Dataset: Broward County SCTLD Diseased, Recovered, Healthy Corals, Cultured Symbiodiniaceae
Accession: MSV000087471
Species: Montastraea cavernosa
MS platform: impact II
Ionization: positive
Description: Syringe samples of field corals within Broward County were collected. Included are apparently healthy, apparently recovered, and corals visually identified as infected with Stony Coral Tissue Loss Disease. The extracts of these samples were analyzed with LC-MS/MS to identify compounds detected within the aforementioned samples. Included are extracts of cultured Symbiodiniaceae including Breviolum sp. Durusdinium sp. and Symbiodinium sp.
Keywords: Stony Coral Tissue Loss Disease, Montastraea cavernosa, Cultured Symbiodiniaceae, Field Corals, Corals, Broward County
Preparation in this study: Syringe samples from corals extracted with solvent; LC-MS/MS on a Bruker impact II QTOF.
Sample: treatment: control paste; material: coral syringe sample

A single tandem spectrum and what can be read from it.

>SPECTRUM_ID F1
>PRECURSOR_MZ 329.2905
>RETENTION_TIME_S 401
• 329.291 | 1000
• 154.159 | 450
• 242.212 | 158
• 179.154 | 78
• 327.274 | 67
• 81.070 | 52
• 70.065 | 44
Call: Low-mass fragments fit 154.159 C10H20N+, 81.070 C6H9+, 70.065 C4H8N+. Candidate ion formulas, none certain: C17H37N4O2+, score 0.48. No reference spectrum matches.
